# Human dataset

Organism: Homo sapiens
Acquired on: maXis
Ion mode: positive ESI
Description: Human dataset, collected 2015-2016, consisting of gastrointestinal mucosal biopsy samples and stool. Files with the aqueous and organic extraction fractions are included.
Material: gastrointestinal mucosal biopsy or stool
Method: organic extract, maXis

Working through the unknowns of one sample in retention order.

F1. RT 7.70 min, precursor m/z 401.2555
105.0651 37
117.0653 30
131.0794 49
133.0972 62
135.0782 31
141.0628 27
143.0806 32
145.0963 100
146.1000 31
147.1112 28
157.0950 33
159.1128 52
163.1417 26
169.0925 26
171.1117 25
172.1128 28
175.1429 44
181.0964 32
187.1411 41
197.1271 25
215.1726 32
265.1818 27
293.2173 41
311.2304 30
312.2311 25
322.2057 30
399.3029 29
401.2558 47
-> Small ions: 147.1112 C6H15N2O2+, 131.0794 C5H11N2O2+.

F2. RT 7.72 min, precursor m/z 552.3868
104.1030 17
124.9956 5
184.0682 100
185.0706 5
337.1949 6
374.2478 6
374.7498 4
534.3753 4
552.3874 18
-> Ion formula probably C31H54NO7+. This spectrum alone may not be enough to confirm it. Some main peaks are unassigned, so the spectrum may be mixed.

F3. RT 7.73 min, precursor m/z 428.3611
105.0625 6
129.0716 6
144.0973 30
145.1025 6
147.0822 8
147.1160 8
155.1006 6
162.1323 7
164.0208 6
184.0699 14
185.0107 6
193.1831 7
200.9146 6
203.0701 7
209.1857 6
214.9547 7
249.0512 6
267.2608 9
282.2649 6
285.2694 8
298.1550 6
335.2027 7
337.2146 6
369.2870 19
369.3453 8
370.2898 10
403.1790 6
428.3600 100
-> Losses from the precursor: C3H9N to 369.2870. Small ions: 147.1160 C11H15+.

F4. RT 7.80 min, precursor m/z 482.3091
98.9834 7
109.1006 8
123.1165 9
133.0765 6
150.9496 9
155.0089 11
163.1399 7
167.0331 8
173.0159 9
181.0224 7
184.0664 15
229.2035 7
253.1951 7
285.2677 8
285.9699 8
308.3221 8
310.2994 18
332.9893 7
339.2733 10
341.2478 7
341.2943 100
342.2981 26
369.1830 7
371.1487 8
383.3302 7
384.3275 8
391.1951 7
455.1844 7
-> Small ions: 123.1165 C9H15+, 109.1006 C8H13+.

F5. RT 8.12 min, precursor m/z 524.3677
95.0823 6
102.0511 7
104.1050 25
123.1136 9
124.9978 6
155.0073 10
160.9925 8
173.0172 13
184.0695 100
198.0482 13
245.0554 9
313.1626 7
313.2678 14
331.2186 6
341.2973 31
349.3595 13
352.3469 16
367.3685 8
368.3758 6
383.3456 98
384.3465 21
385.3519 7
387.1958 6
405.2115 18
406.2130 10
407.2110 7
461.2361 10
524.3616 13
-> The ion is C26H55NO7P+. This scan alone may not settle the call.

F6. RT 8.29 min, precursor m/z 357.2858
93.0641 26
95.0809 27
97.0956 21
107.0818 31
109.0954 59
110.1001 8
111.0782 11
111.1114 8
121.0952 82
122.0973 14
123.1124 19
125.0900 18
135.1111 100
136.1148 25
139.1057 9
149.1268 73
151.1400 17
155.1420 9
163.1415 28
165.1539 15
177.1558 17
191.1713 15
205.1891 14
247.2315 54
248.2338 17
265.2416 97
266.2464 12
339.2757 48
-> Losses from the precursor: H2O to 339.2757. Small ions: 149.1268 C6H17N2O2+, 135.1111 C5H15N2O2+, 121.0952 C4H13N2O2+.

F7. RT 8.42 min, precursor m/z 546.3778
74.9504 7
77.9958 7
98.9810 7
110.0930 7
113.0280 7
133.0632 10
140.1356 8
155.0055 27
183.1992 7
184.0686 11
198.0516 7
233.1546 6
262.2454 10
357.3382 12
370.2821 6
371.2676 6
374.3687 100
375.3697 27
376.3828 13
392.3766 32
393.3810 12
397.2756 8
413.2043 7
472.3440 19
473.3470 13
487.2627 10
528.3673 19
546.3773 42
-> Losses from the precursor: H2O to 528.3673.

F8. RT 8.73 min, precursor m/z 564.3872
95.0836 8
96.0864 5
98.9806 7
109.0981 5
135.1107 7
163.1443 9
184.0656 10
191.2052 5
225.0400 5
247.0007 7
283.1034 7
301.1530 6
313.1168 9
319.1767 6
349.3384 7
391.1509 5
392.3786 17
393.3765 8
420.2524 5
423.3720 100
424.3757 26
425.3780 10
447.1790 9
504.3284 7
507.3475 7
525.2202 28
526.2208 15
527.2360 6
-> Ion formula probably C32H54NO7+.

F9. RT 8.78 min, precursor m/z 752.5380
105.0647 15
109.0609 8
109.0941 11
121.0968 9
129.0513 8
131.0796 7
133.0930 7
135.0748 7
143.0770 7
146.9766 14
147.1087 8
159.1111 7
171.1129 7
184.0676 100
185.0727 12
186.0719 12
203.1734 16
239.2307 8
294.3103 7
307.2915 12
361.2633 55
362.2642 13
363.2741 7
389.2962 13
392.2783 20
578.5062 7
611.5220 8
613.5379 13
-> Small ions: 131.0796 C5H11N2O2+, 105.0647 C3H9N2O2+.

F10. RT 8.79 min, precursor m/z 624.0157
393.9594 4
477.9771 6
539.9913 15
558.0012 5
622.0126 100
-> Likely inorganic or metal-containing ion. (p = 0.80)

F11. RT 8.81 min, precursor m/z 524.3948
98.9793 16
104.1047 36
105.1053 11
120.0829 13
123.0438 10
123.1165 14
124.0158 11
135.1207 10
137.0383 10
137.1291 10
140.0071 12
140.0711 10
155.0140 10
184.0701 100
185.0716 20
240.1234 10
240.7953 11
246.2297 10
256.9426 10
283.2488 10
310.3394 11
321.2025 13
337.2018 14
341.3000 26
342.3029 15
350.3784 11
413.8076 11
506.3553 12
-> Small ions: 140.0711 C7H10NO2+, 123.1165 C9H15+.

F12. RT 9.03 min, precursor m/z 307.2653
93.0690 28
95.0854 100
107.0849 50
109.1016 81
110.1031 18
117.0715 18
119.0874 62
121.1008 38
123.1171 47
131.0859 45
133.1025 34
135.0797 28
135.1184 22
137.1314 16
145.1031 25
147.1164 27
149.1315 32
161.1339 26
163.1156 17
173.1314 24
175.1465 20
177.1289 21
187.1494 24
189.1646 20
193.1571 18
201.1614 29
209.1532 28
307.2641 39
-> Probably FA 20:3, C20H34O2, as [M+H]+. This scan alone may not settle the call. (p = 0.74).
Peak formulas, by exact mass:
- 93.0690 = C7H9+
- 95.0854 = C7H11+
- 107.0849 = C8H11+
- 109.1016 = C8H13+ (loss of C12H22O2)
- 121.1008 = C9H13+ (loss of C11H22O2)
- 123.1171 = C9H15+ (loss of C11H20O2)
- 131.0859 = C10H11+ (loss of C10H24O2)
- 135.0797 = C9H11O+ (loss of C11H24O)
- 137.1314 = C10H17+ (loss of C10H18O2)
- 147.1164 = C11H15+ (loss of C9H20O2)
- 149.1315 = C11H17+ (loss of C9H18O2)
- 175.1465 = C13H19+ (loss of C7H16O2)
- 193.1571 = C13H21O+ (loss of C7H14O)
- 209.1532 = C13H21O2+ (loss of C7H14)
- 307.2641 = C20H35O2+ precursor

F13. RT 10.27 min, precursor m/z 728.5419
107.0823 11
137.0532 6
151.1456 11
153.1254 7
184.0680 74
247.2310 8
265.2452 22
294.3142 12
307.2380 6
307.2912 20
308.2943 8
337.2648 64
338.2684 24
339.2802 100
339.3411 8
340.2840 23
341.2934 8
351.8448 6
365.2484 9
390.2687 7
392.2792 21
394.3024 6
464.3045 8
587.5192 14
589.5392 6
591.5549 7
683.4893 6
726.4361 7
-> Losses from the precursor: C2H8NO4P to 587.5192.

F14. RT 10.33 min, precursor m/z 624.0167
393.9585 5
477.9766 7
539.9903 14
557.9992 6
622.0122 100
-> Likely inorganic or metal-containing ion. (p = 0.80)

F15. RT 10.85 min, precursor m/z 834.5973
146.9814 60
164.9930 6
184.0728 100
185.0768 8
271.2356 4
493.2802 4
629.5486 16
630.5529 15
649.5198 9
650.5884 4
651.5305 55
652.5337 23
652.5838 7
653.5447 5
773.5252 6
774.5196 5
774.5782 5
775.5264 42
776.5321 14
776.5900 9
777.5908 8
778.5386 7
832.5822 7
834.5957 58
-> Tentatively the lipid PC 40:6 (C48H84NO8P, [M+H]+). This scan alone may not settle the call. (p = 0.63).
Peak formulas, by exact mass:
- 164.9930 = C4H6O5P+
- 184.0728 = C5H15NO4P+
- 629.5486 = C41H73O4+
- 649.5198 = C43H69O4+ (loss of C5H16NO4P)
- 652.5838 = C40H78NO5+ (loss of C8H7O3P)
- 774.5782 = C46H81NO6P+ (loss of C2H4O2)
- 775.5264 = C45H76O8P+ (loss of C3H9N)
- 776.5900 = C46H83NO6P+ (loss of C2H2O2)
- 778.5386 = C44H77NO8P+ (loss of C4H8)
- 834.5957 = C48H85NO8P+ precursor

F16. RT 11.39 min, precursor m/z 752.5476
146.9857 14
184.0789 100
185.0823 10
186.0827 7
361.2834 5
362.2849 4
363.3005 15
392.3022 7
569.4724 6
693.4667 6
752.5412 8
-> Ion formula probably C41H80NNaO7P+. This ion alone may not settle the call.

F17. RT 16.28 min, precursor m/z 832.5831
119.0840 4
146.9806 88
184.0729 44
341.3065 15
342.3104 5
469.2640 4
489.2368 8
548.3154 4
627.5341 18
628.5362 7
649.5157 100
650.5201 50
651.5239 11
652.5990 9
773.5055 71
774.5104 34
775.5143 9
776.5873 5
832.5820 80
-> Ion formula probably C46H84NNaO8P+. Class: Glycerophospholipids. (p = 0.61).
Peak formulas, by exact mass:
- 119.0840 = C9H11+
- 146.9806 = C2H5NaO4P+
- 469.2640 = C23H43NaO6P+
- 489.2368 = C25H39NaO6P+
- 627.5341 = C41H71O4+
- 773.5055 = C43H75NaO8P+ (loss of C3H9N)
- 832.5820 = C46H84NNaO8P+ precursor

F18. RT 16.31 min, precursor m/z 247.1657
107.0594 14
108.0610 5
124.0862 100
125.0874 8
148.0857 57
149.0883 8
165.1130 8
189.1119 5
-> Ion formula probably C12H19N6+. (p = 0.74).
Peak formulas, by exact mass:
- 107.0594 = C6H7N2+ (loss of C6H12N4)
- 124.0862 = C6H10N3+ (loss of C6H9N3)
- 148.0857 = C8H10N3+ (loss of C4H9N3)
- 165.1130 = C8H13N4+ (loss of C4H6N2)
- 189.1119 = C10H13N4+ (loss of C2H6N2)

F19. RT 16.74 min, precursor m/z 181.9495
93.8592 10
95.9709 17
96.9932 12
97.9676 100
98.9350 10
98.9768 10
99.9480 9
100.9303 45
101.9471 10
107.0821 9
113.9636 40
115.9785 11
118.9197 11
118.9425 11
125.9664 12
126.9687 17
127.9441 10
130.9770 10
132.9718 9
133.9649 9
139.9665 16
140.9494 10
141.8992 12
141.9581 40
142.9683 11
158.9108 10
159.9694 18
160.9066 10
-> Likely inorganic or metal-containing ion. This scan alone may not settle the call. (p = 0.78)
